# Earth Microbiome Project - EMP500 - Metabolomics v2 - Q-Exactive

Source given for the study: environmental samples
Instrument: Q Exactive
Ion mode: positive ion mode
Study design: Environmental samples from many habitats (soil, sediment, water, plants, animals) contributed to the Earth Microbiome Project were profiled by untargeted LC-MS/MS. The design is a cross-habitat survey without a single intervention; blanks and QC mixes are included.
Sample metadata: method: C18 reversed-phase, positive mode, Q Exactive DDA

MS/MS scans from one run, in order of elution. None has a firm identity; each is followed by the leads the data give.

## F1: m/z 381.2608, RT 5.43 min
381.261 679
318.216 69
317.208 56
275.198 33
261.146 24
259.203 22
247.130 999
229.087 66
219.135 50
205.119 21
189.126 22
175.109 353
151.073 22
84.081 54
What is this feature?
Ion formula probably C20H38NaO5+. A better scan would help confirm this.

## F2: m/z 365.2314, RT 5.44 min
365.231 999 C21H33O5+ precursor
347.305 481
291.195 922 C18H27O3+
273.185 367 C18H25O2+
263.200 521 C17H27O2+
193.122 618 C12H17O2+
179.107 469 C11H15O2+
151.112 383 C10H15O+
109.065 622 C7H9O+
99.080 549 C6H11O+
95.049 432 C6H7O+
93.070 331 C7H9+
81.070 922 C6H9+
71.086 698 C5H11+
Best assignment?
Ion formula probably C21H33O5+.

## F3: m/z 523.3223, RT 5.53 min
523.323 522 C27H48NaO8+ precursor
505.312 35
336.221 116
335.219 999 C18H32NaO4+
317.208 73 C18H30NaO3+
228.160 36
211.094 399 C9H16NaO4+
210.110 102
182.153 49
109.101 42 C8H13+
107.086 43 C8H11+
84.081 42
81.070 46 C6H9+
70.065 34
Which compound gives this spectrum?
Likely formula C27H48O8 ([M+Na]+, ion C27H48NaO8+).

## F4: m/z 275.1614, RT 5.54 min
275.162 999 C15H24NaO3+ precursor
257.191 279
215.179 323
159.117 309 C12H15+
147.117 333 C11H15+
145.101 353 C11H13+
133.101 434 C10H13+
131.085 333 C10H11+
119.085 383 C9H11+
105.070 530 C8H9+
95.085 220 C7H11+
93.070 257 C7H9+
91.054 321 C7H7+
81.070 285 C6H9+
Annotation?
Ion formula probably C15H24NaO3+.

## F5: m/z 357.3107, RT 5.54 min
357.311 164 C20H41N2O3+ precursor
339.194 35
294.279 93 C19H36NO+
147.113 62 C6H15N2O2+
130.086 119 C6H12NO2+
129.102 32
95.085 23
84.081 999 C5H10N+
81.070 21
70.065 26
67.055 23
Best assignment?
Likely formula C20H40N2O3 ([M+H]+, ion C20H41N2O3+).
Structure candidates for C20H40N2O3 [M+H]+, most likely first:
- 0.13 N6-myristoyl lysine, CCCCCCCCCCCCCC(=O)NCCCCC(N)C(=O)O
- 0.13 Lys-C14:0, CCCCCCCCCCCCCC(=O)NC(CCCCN)C(=O)O
- 0.74 none of these

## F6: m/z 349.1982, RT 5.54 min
349.198 999 C18H30NaO5+ precursor
331.188 56 C18H28NaO4+
275.200 104 C18H27O2+
261.110 316 C13H18NaO4+
151.112 71 C10H15O+
145.101 58 C11H13+
133.101 62 C10H13+
105.070 59 C8H9+
95.085 85 C7H11+
93.070 75 C7H9+
91.054 57 C7H7+
81.070 104 C6H9+
67.055 83 C5H7+
55.055 59 C4H7+
What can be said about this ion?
Likely formula C18H30O5 ([M+Na]+, ion C18H30NaO5+).

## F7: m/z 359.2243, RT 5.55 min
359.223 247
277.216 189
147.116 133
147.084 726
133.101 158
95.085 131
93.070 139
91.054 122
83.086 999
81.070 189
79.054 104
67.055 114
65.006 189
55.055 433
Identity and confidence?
Small ions: 147.116 C11H15+, 133.101 C10H13+, 95.085 C7H11+, 93.070 C7H9+, 91.054 C7H7+, 83.086 C6H11+, 81.070 C6H9+, 79.054 C6H7+, 67.055 C5H7+, 55.055 C4H7+. Ranked ion formulas (unconfirmed): C19H35O4S+, score 0.34.

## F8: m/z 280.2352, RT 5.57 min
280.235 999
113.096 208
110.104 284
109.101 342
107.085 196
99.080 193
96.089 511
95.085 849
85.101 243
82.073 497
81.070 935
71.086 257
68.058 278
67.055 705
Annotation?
Ion formula C18H31O2+; adduct and structure open. The selected precursor is its M+1 isotope peak.

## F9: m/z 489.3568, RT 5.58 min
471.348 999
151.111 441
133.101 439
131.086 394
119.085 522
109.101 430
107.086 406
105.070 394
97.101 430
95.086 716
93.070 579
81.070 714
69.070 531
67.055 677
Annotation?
Small ions: 151.111 C10H15O+, 133.101 C10H13+, 131.086 C10H11+, 119.085 C9H11+, 109.101 C8H13+, 107.086 C8H11+, 105.070 C8H9+, 97.101 C7H13+, 95.086 C7H11+, 93.070 C7H9+, 81.070 C6H9+, 69.070 C5H9+, 67.055 C5H7+.

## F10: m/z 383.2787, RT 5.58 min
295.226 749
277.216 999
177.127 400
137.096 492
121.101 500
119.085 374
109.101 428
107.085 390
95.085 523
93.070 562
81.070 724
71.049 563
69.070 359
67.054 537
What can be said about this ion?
Small ions: 137.096 C9H13O+, 119.085 C9H11+, 109.101 C8H13+, 107.085 C8H11+, 95.085 C7H11+, 93.070 C7H9+, 81.070 C6H9+, 71.049 C4H7O+, 69.070 C5H9+, 67.054 C5H7+.

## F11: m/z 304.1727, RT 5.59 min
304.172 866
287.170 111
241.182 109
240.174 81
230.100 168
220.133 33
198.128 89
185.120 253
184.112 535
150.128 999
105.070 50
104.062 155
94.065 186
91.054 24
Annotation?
Small ions: 150.128 C10H16N+, 94.065 C6H8N+. Ranked ion formulas (unconfirmed): C18H26NOS+, score 0.46.

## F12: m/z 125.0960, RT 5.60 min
125.096 986 C8H13O+ precursor
107.085 217 C8H11+
97.101 474 C7H13+
91.054 39
83.086 120 C6H11+
83.049 150 C5H7O+
81.070 474 C6H9+
79.054 319 C6H7+
69.070 286 C5H9+
69.034 68 C4H5O+
67.055 175 C5H7+
57.034 44 C3H5O+
55.055 999 C4H7+
55.018 205 C3H3O+
Identity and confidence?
Likely formula C8H12O ([M+H]+, ion C8H13O+).

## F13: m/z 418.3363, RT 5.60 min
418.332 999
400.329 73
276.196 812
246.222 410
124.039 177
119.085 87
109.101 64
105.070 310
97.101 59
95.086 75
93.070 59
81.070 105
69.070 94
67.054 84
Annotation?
Small ions: 124.039 C6H6NO2+, 119.085 C9H11+, 109.101 C8H13+, 105.070 C8H9+, 97.101 C7H13+, 95.086 C7H11+, 93.070 C7H9+, 81.070 C6H9+, 69.070 C5H9+, 67.054 C5H7+.

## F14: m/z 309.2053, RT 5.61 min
309.205 675 C18H29O4+ precursor
291.194 999
137.096 837 C9H13O+
119.085 352 C9H11+
109.101 948 C8H13+
99.080 448 C6H11O+
95.085 573 C7H11+
95.049 585 C6H7O+
93.070 484 C7H9+
81.070 555 C6H9+
81.034 356 C5H5O+
79.054 332 C6H7+
71.086 580 C5H11+
67.055 795 C5H7+
What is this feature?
Ion formula C18H29O4+; adduct and structure open.

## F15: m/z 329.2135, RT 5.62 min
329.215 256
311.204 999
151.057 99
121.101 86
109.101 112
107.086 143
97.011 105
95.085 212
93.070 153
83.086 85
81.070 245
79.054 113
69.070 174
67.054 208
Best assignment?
Losses from the precursor: H2O to 311.204. Small ions: 109.101 C8H13+, 107.086 C8H11+, 95.085 C7H11+, 93.070 C7H9+, 83.086 C6H11+, 81.070 C6H9+, 79.054 C6H7+, 69.070 C5H9+, 67.054 C5H7+. Ranked ion formulas (unconfirmed): C18H33O3S+, score 0.32.

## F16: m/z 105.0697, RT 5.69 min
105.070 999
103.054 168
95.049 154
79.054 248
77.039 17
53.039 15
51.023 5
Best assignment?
Ion formula C8H9+; adduct and structure open.

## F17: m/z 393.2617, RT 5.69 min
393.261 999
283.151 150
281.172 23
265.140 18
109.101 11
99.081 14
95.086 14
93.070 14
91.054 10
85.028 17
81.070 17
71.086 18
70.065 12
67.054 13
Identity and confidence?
Small ions: 109.101 C8H13+, 99.081 C6H11O+, 95.086 C7H11+, 93.070 C7H9+, 91.054 C7H7+, 85.028 C4H5O2+, 81.070 C6H9+, 71.086 C5H11+, 70.065 C4H8N+, 67.054 C5H7+.

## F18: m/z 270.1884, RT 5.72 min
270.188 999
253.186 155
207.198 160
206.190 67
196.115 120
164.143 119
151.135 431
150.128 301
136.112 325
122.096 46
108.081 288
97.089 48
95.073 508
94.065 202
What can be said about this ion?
Ranked ion formulas (unconfirmed): C15H28NOS+, score 0.89. The first would be C15H27NOS as [M+H]+. If C15H28NOS+: peaks explained: 206.190 C14H24N+, 196.115 C11H18NS+, 164.143 C11H18N+, 150.128 C10H16N+, 136.112 C9H14N+, 122.096 C8H12N+, 108.081 C7H10N+, 94.065 C6H8N+.

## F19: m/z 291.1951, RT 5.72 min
291.195 999 C18H27O3+ precursor
273.185 310 C18H25O2+
245.190 205 C17H25O+
193.122 400 C12H17O2+
175.112 226 C12H15O+
151.112 210 C10H15O+
135.080 232 C9H11O+
107.049 171 C7H7O+
99.080 495 C6H11O+
95.085 199 C7H11+
95.049 186 C6H7O+
93.070 205 C7H9+
81.070 189 C6H9+
71.086 533 C5H11+
What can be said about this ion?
A weak lead: FA 18:4;O2, C18H28O4, [M+H-H2O]+.

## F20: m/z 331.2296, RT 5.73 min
331.229 99 C18H35O3S+ precursor
313.219 999 C18H33O2S+
295.209 148 C18H31OS+
225.131 46
115.058 58 C6H11S+
109.101 106 C8H13+
95.085 171 C7H11+
93.070 49 C7H9+
87.026 171 C4H7S+
83.086 62 C6H11+
81.070 205 C6H9+
69.070 90 C5H9+
67.055 141 C5H7+
55.055 56 C4H7+
Best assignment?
Likely formula C18H34O3S ([M+H]+, ion C18H35O3S+).
Structure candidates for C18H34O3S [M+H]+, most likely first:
- 0.07 O=C(O)CCCCCCCC1CCC(CCCCCCO)S1 (in silico)
- 0.04 8-[3-[(2R)-2-hydroxyoctyl]thiiran-2-yl]octanoic acid, CCCCCCC(O)CC1SC1CCCCCCCC(=O)O
- 0.89 none of these

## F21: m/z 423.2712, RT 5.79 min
423.271 999 C22H40NaO6+ precursor
335.219 765 C18H32NaO4+
317.208 41 C18H30NaO3+
235.130 330 C12H20NaO3+
129.091 25
123.078 19
111.042 46 C4H8NaO2+
81.070 16
What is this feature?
Ion formula probably C22H40NaO6+.

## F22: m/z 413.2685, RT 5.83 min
413.268 80 C26H37O4+ precursor
295.227 221 C18H31O3+
277.216 289 C18H29O2+
165.127 68 C11H17O+
149.132 50 C11H17+
147.117 67 C11H15+
133.101 50 C10H13+
121.101 50
111.080 129 C7H11O+
95.085 59 C7H11+
91.054 999 C7H7+
83.086 56 C6H11+
81.070 84 C6H9+
67.055 61 C5H7+
What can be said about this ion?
Ion formula probably C26H37O4+. A better scan would help confirm this.

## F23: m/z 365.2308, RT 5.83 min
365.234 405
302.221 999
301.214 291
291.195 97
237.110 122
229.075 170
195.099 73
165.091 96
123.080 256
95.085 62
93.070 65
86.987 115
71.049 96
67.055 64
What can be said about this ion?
Ion formula probably C21H33O5+. A better scan would help confirm this.

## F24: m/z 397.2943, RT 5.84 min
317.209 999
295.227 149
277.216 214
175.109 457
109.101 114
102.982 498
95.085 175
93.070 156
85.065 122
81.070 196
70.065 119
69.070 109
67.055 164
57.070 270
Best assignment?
Small ions: 109.101 C8H13+, 95.085 C7H11+, 93.070 C7H9+, 85.065 C5H9O+, 81.070 C6H9+, 70.065 C4H8N+, 69.070 C5H9+, 67.055 C5H7+, 57.070 C4H9+.

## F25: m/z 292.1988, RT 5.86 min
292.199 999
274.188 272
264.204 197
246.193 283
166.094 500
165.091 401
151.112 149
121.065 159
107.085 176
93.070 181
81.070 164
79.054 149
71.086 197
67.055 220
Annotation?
Ion formula C18H27O3+; adduct and structure open. The selected precursor is its M+1 isotope peak.

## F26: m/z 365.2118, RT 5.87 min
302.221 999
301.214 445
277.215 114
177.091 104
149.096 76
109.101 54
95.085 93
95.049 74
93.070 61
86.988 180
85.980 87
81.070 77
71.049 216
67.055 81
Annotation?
Small ions: 149.096 C10H13O+, 109.101 C8H13+, 95.085 C7H11+, 95.049 C6H7O+, 93.070 C7H9+, 81.070 C6H9+, 71.049 C4H7O+, 67.055 C5H7+.

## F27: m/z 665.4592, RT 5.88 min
665.459 999 C36H66NaO9+ precursor
647.453 38
507.330 22
353.230 749 C18H34NaO5+
335.219 280 C18H32NaO4+
317.208 51 C18H30NaO3+
195.099 16
95.085 20
81.070 36 C6H9+
Which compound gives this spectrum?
Likely formula C36H66O9 ([M+Na]+, ion C36H66NaO9+).

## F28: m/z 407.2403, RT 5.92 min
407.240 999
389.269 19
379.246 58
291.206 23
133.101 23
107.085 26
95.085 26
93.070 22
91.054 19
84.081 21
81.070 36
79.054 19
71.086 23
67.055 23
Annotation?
Losses from the precursor: CO to 379.246. Small ions: 133.101 C10H13+, 107.085 C8H11+, 95.085 C7H11+, 93.070 C7H9+, 91.054 C7H7+, 84.081 C5H10N+, 81.070 C6H9+, 79.054 C6H7+, 71.086 C5H11+, 67.055 C5H7+. Possible markers: 91.054 (benzyl or tropylium), 84.081 (lysine or pipecolate immonium).

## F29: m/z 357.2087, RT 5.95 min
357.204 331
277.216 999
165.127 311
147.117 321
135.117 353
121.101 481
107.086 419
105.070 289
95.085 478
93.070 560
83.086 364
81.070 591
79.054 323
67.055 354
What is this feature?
Ranked ion formulas (unconfirmed): C19H33O4S+, score 0.80. If C19H33O4S+: fragment formulas: 277.216 C18H29O2+, 165.127 C11H17O+, 147.117 C11H15+, 135.117 C10H15+, 107.086 C8H11+, 105.070 C8H9+, 95.085 C7H11+, 93.070 C7H9+, 83.086 C6H11+, 81.070 C6H9+, 79.054 C6H7+, 67.055 C5H7+.
